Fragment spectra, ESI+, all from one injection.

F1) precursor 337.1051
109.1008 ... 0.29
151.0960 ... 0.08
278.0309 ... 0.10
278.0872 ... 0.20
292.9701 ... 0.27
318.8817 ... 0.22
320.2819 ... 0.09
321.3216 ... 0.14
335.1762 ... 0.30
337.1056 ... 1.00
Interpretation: Tentative composition C18H18NaO5+. This ion alone may not settle the call. Retention time: 249 s.

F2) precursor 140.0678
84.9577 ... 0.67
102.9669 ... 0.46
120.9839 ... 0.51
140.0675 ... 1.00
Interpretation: The ion is C5H11NNaO2+. This ion alone may not settle the call. Retention time: 265 s.

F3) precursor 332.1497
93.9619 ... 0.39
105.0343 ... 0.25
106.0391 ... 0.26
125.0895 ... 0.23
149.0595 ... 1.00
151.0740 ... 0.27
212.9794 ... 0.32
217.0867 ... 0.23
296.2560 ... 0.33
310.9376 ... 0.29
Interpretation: Tentative composition C18H22NO5+. This scan alone may not settle the call. Much of the strong signal is not assigned to this ion. Retention time: 241 s.

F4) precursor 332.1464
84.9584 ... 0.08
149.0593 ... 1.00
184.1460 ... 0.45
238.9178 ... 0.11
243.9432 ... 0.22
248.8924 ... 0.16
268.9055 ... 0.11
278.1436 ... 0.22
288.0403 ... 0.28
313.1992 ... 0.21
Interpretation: Tentative composition C18H22NO5+. This scan alone may not settle the call. Retention time: 246 s.

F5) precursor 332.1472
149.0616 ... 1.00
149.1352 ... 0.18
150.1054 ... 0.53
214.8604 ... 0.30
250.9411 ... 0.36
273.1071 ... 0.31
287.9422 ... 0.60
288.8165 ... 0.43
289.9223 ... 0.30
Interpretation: Tentative composition C18H22NO5+. This scan alone may not settle the call. Much of the strong signal is not assigned to this ion. Retention time: 263 s.

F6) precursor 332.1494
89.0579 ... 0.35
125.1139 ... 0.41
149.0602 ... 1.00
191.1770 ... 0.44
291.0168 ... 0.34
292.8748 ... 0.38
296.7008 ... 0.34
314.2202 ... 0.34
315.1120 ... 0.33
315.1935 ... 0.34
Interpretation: Tentative composition C18H22NO5+. Much of the strong signal is not assigned to this ion. Retention time: 240 s.

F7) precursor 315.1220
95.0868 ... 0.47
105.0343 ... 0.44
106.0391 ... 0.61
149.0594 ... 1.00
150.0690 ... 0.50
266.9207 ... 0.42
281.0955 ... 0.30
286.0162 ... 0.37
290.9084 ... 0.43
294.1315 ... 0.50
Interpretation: Likely Diethylene glycol dibenzoate, O=C(OCCOCCOC(=O)c1ccccc1)c1ccccc1 (C18H18O5, [M+H]+). Retention time: 279 s.

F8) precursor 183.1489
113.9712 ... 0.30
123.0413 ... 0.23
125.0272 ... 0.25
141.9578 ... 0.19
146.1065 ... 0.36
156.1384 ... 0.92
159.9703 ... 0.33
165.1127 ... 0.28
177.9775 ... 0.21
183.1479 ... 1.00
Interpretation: Tentative composition C10H19N2O+. This scan alone may not settle the call. Much of the strong signal is not assigned to this ion. Retention time: 236 s.

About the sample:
Acquired on: maXis
Sample metadata: method: C18 positive ESI, maXis Q-TOF; run type: blank
Project: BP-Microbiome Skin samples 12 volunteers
